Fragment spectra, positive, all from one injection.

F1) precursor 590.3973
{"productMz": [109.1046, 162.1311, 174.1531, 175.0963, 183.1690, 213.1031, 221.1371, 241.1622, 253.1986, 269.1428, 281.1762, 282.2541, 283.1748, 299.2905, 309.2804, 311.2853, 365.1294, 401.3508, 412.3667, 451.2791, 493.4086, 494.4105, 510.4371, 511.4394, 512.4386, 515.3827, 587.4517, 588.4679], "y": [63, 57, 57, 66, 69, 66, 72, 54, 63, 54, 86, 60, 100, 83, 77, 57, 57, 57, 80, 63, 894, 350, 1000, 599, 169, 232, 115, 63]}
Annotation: Best ion formula, uncertain: C27H60NO10S+. This scan alone may not settle the call. Observed at 487 s.

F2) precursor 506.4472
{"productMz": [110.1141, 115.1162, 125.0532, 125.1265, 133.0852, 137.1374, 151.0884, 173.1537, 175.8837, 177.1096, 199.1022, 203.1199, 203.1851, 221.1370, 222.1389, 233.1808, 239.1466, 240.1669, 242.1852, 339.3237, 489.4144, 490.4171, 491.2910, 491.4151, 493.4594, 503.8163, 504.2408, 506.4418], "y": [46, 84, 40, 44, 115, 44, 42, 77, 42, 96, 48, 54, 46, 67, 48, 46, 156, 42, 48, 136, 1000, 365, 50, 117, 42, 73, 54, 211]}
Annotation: [M+NH4]+ of C28H56O6; a weak lead is CCCCCCCCC=CCCCCCCCCOCCOCCOCCOCCOCCO or something close to it. (p = 0.54). Observed at 487 s.
Peaks:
  506.4418: C28H60NO6+ precursor
  489.4144: C28H57O6+
  239.1466: C10H23O6+
  173.1537: C10H21O2+
Structure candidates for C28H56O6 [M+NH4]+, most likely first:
  CCCCCCCCC=CCCCCCCCCOCCOCCOCCOCCOCCO, p=0.54
  other, p=0.46

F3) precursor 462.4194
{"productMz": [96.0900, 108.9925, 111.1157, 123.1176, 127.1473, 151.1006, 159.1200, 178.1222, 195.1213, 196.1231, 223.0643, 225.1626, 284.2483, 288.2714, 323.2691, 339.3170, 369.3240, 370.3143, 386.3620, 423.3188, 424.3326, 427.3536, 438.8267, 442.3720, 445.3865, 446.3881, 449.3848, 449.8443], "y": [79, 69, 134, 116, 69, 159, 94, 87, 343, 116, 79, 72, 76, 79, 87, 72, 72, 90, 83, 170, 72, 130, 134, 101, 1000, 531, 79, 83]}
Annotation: [M+NH4]+ of C26H52O5; a weak lead is 2-[2-[2-(2-octadec-9-enoxyethoxy)ethoxy]ethoxy]ethanol, CCCCCCCCC=CCCCCCCCCOCCOCCOCCOCCO or something close to it. This scan alone may not settle the call. (p = 0.53). Observed at 489 s.
Peaks:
  445.3865: C26H53O5+
  386.3620: C23H48NO3+
  195.1213: C8H19O5+
  178.1222: C11H16NO+
  127.1473: C9H19+
  123.1176: C9H15+
  111.1157: C8H15+
Structure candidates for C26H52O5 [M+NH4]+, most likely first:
  2-[2-[2-(2-octadec-9-enoxyethoxy)ethoxy]ethoxy]ethanol, CCCCCCCCC=CCCCCCCCCOCCOCCOCCOCCO, p=0.53
  other, p=0.47

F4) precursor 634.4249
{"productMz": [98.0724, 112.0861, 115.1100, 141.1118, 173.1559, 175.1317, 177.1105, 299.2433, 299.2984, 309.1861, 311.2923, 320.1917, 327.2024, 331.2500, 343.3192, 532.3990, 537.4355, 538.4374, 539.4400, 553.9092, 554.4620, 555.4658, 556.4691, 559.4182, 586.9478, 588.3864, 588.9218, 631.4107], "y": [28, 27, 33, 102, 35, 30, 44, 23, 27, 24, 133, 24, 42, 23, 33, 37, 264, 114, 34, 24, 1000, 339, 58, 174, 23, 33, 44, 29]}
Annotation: Best ion formula, uncertain: C29H64NO11S+. This scan alone may not settle the call. Observed at 491 s.

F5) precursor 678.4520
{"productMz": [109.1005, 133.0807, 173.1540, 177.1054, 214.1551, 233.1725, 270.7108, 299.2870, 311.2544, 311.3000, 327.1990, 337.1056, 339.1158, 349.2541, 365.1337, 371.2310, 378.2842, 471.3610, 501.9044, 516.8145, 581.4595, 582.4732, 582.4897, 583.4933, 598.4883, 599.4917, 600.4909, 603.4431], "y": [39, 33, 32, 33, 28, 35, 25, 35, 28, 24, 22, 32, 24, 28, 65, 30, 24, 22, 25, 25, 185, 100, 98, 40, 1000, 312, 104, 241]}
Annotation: Best ion formula, uncertain: C31H68NO12S+. This ion alone may not settle the call. Observed at 492 s.

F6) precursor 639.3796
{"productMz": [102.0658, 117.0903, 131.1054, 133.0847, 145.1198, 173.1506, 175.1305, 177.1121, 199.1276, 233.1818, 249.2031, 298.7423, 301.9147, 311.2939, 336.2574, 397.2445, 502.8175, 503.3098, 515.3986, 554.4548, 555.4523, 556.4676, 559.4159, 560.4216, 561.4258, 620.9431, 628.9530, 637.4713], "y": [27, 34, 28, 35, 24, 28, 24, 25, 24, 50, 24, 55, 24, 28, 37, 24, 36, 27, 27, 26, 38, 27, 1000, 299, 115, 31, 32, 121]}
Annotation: Ion C29H60NaO11S+, likely [M+Na]+ of C29H60O11S; structure open. (p = 0.84). Observed at 492 s.
Peaks:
  559.4159: C29H60NaO8+
Structure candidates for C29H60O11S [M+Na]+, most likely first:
  CCCCCCCCCCCCCCCOCCOCCOCCOCCOCCOCCOCCOS(=O)(=O)O (in silico), p=0.20
  other, p=0.80

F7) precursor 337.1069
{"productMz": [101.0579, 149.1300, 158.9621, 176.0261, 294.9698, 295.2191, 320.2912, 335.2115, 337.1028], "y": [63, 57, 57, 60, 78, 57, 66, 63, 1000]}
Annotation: Best ion formula, uncertain: C18H18NaO5+. This ion alone may not settle the call. Observed at 500 s.

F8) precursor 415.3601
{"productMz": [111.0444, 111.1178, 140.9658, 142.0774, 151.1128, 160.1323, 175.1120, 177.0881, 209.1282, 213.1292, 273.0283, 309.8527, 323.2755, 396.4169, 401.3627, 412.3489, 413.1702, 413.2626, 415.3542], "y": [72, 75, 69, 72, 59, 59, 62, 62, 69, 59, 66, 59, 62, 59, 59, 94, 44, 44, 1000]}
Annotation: Best ion formula, uncertain: C28H47O2+. This scan alone may not settle the call. Observed at 502 s.

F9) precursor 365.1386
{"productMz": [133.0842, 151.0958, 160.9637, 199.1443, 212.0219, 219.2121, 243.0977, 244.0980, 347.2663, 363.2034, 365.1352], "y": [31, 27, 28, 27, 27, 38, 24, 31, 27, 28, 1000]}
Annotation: Best ion formula, uncertain: C20H22NaO5+. This ion alone may not settle the call. Observed at 506 s.

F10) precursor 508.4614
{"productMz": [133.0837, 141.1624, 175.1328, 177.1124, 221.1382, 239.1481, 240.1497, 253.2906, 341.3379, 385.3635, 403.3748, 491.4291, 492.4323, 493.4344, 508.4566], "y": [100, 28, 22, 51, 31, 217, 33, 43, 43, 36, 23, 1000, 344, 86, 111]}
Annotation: Ion C28H62NO6+, likely [M+NH4]+ of C28H58O6; structure open. This scan alone may not settle the call. (p = 0.74). Observed at 517 s.
Peaks:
  508.4566: C28H62NO6+ precursor
  491.4291: C28H59O6+
  239.1481: C10H23O6+
Structure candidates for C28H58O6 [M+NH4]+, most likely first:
  2-[2-[2-[2-(2-octadecoxyethoxy)ethoxy]ethoxy]ethoxy]ethanol, CCCCCCCCCCCCCCCCCCOCCOCCOCCOCCOCCO, p=0.32
  other, p=0.68

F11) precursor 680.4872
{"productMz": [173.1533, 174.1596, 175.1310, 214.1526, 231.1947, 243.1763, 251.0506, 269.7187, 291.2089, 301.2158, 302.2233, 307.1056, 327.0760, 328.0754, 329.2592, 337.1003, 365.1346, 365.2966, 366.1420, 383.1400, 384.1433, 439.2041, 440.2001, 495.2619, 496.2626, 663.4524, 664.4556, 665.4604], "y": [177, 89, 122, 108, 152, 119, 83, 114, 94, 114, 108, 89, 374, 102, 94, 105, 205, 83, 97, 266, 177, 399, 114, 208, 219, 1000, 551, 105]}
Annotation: Best ion formula, uncertain: C42H67NO4P+. (p = 0.84). Observed at 528 s.
Peaks:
  663.4524: C42H64O4P+
  496.2626: C29H39NO4P+
  495.2619: C30H40O4P+
  440.2001: C25H31NO4P+
  439.2041: C26H32O4P+
  383.1400: C22H24O4P+
  307.1056: C16H20O4P+

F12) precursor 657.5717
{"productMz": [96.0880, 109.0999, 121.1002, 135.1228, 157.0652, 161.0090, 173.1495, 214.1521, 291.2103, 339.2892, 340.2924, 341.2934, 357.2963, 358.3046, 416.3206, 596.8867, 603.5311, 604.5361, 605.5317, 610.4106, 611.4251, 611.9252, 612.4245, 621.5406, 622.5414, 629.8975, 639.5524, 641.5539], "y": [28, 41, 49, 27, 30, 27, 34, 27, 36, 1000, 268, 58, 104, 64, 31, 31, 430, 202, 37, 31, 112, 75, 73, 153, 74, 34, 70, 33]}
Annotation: Best ion formula, uncertain: C39H77O7+. Observed at 534 s.
Peaks:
  639.5524: C39H75O6+
  621.5406: C39H73O5+
  603.5311: C39H71O4+
  357.2963: C21H41O4+
  339.2892: C21H39O3+
  121.1002: C9H13+
  109.0999: C8H13+

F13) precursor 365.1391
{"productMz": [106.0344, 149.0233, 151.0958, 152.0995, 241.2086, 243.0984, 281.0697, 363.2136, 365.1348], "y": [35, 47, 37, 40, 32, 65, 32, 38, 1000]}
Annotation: Best ion formula, uncertain: C20H22NaO5+. This ion alone may not settle the call. Observed at 552 s.

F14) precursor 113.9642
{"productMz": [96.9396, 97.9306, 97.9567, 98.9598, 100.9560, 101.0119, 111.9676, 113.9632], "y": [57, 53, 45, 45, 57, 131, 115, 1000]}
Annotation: Likely inorganic or metal-containing ion. (p = 0.80). Observed at 596 s.

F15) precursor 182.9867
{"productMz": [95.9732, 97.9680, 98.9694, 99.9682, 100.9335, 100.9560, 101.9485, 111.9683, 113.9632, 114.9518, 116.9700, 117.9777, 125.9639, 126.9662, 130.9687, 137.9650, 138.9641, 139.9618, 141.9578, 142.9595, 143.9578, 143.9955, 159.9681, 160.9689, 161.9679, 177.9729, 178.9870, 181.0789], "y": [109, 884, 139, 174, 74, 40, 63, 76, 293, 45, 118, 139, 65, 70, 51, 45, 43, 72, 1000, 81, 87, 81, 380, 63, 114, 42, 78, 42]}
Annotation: Likely inorganic or metal-containing ion. (p = 0.80). Observed at 597 s.

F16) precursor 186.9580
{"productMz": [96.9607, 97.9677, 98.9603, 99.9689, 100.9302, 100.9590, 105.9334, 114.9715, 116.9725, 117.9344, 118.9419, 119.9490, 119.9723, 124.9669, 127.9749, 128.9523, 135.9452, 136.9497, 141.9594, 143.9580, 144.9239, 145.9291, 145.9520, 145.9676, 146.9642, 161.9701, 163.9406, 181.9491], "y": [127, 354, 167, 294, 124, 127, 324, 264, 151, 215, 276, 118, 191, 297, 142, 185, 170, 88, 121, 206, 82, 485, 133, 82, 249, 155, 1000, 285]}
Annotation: Likely inorganic or metal-containing ion. (p = 0.80). Observed at 598 s.

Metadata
Species: Homo sapiens
Mass spectrometer: maXis
Study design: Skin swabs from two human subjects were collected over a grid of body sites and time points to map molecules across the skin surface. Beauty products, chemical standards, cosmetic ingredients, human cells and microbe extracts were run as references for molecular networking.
Material: skin swab
Study: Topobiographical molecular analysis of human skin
